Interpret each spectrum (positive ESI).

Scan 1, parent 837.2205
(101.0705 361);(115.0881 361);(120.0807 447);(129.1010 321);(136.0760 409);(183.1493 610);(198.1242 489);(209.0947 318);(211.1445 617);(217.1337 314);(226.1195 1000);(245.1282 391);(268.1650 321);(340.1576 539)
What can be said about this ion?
By mass alone: 115.0881 C5H11N2O+, 101.0705 C4H9N2O+. Eluted at 289 s.

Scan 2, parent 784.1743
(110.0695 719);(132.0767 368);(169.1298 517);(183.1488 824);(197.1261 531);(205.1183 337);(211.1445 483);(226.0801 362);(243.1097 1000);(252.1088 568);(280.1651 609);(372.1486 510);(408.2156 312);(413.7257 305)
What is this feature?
Unassigned. Eluted at 239 s.

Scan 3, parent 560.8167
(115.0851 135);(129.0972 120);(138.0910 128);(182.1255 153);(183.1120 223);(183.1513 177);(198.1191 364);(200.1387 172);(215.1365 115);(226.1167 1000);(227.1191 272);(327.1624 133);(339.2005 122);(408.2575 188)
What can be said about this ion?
Unknown. Eluted at 210 s.

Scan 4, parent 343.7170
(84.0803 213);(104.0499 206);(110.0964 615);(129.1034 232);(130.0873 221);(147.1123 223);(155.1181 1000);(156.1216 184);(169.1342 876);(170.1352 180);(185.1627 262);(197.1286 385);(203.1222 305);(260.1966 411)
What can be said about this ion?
By mass alone: 104.0499 C7H6N+, 84.0803 C5H10N+. Eluted at 178 s.

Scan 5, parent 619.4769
(184.0732 1000) C5H15NO4P+;(185.0769 131);(186.0870 47);(289.9437 50);(290.9286 44);(395.9565 34);(413.9734 48);(414.9682 38);(415.9667 42);(455.9854 49);(475.9939 37);(477.9906 74);(540.0056 119);(558.0164 32)
What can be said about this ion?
Ion C33H68N2O6P+, likely [M+H]+ of C33H67N2O6P; structure open. A better scan would help confirm this. Eluted at 468 s.

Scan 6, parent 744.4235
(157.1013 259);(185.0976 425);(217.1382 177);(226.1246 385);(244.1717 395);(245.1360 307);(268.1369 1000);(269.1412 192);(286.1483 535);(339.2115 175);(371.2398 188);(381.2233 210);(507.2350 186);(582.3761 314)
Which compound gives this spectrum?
Losses from the precursor: C6H10O5 to 582.3761. Eluted at 242 s.

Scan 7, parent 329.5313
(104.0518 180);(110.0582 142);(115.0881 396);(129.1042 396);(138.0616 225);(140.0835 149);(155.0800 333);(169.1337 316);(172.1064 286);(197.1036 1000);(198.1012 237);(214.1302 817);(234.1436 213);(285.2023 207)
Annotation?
By mass alone: 115.0881 C5H11N2O+. Eluted at 169 s.

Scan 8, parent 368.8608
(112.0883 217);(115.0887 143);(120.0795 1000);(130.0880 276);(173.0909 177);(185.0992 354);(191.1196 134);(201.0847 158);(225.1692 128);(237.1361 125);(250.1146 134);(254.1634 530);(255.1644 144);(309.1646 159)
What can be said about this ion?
By mass alone: 130.0880 C6H12NO2+. Eluted at 173 s.

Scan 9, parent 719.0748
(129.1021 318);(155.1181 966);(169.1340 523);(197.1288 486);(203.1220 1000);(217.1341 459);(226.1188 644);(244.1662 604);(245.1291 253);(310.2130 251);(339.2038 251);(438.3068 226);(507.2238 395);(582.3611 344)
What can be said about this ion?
No annotation. Eluted at 250 s.

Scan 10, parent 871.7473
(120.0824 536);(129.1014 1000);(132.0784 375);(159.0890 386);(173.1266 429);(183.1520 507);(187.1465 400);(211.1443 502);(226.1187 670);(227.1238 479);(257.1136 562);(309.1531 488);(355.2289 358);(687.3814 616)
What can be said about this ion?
No confident match or formula. Eluted at 266 s.

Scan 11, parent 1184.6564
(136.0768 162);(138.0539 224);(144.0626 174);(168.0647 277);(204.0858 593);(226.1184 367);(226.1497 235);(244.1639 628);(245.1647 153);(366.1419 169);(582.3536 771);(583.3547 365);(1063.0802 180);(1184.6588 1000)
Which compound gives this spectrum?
No annotation. Eluted at 237 s.

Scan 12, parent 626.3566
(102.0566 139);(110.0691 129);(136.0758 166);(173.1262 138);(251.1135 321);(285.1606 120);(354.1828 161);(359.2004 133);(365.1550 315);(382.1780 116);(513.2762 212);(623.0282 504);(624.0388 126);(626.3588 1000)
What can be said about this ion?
By mass alone: 102.0566 C4H8NO2+. Eluted at 189 s.

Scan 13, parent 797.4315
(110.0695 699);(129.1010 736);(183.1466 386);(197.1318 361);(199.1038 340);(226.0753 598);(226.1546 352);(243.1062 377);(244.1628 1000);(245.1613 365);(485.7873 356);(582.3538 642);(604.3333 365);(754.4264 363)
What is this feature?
Losses from the precursor: HNCO to 754.4264. Eluted at 238 s.

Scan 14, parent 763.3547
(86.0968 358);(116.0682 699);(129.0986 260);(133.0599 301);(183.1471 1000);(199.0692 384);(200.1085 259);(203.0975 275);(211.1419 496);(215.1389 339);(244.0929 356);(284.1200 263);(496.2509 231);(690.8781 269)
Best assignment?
By mass alone: 86.0968 C5H12N+. Eluted at 212 s.

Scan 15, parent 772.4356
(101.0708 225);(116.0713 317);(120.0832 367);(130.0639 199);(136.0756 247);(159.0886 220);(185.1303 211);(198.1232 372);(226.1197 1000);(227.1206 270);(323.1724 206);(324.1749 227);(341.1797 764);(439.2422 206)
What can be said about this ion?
By mass alone: 116.0713 C5H10NO2+, 101.0708 C4H9N2O+. Eluted at 253 s.

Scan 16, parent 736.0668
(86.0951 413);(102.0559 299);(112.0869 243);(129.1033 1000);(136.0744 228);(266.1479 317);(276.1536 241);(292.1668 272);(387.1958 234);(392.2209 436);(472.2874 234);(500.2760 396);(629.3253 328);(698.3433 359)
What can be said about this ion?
By mass alone: 102.0559 C4H8NO2+, 86.0951 C5H12N+. Eluted at 191 s.

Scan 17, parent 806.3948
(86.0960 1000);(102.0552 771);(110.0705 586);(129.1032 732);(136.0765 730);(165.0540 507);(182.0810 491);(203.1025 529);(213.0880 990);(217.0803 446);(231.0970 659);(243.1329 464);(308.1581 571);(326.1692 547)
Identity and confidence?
By mass alone: 102.0552 C4H8NO2+, 86.0960 C5H12N+. Eluted at 199 s.

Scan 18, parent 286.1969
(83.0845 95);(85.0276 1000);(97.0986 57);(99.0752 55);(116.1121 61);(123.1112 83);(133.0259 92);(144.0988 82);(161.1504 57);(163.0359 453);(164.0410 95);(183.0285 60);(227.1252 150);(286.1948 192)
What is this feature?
Losses from the precursor: C3H9N to 227.1252. By mass alone: 83.0845 C6H11+. Eluted at 221 s.

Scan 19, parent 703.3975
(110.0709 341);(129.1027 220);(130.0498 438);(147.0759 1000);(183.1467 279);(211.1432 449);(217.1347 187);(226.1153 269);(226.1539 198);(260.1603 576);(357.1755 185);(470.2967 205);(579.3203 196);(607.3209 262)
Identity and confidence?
Not annotated. Eluted at 260 s.

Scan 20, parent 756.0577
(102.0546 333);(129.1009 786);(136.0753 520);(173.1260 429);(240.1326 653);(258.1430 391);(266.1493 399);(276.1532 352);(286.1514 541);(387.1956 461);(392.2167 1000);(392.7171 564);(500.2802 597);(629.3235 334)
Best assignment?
By mass alone: 102.0546 C4H8NO2+. Eluted at 191 s.

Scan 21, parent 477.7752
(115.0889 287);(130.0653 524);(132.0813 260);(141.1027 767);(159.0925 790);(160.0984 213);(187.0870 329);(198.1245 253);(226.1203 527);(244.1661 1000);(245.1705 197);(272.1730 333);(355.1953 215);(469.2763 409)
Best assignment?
By mass alone: 132.0813 C9H10N+. Eluted at 195 s.

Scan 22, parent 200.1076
(80.0482 62) C5H6N+ (loss of C8H8O);(83.0514 59);(88.9666 61);(106.0664 237) C7H8N+ (loss of C6H6O);(107.0734 199);(108.0417 191);(109.0522 1000);(110.0571 140);(147.1212 66);(156.9662 65);(167.0743 127);(182.0912 67);(184.0806 66);(200.1079 206) C13H14NO+ (precursor)
What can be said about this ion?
Ion C13H14NO+, likely [M+H]+ of C13H13NO; structure open. A better scan would help confirm this. Eluted at 306 s.

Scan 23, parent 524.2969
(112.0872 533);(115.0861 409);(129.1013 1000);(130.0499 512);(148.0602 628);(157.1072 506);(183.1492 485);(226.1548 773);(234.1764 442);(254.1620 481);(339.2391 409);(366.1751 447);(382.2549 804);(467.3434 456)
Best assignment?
By mass alone: 115.0861 C5H11N2O+. Eluted at 179 s.

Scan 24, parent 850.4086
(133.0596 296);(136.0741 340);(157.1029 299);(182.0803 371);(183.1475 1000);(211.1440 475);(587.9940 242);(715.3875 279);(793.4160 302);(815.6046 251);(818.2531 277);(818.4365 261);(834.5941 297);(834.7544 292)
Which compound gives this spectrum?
Not annotated. Eluted at 212 s.

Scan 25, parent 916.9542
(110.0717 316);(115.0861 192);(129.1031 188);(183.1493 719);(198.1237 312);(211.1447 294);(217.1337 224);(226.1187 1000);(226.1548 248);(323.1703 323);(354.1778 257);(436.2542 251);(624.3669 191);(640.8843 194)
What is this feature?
By mass alone: 115.0861 C5H11N2O+. Eluted at 295 s.

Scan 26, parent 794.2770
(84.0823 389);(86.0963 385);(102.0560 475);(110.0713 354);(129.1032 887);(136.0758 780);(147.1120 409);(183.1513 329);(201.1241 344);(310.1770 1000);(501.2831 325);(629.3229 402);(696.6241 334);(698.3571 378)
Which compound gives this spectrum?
By mass alone: 147.1120 C6H15N2O2+, 102.0560 C4H8NO2+, 86.0963 C5H12N+, 84.0823 C5H10N+. Eluted at 196 s.

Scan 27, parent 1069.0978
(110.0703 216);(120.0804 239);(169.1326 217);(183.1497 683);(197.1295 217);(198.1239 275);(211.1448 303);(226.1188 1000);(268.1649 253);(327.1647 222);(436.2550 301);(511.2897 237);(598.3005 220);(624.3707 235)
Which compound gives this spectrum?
Unknown. Eluted at 306 s.

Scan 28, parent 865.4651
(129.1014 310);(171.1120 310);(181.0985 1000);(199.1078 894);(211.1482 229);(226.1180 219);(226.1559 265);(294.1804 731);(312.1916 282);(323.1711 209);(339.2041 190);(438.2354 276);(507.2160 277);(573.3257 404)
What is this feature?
Unknown. Eluted at 255 s.

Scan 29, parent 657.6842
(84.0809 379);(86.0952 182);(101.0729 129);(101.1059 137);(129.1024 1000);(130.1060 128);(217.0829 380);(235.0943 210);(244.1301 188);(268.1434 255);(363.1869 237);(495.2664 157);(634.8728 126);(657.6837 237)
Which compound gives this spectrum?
By mass alone: 86.0952 C5H12N+, 84.0809 C5H10N+. Eluted at 165 s.

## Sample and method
Organism or sample type: Homo sapiens
Mass spectrometer: maXis
Sample: material: breast milk; method: RPLC positive mode, maXis impact HD
Study: human breast milk metabolomics (positive mode)
MassIVE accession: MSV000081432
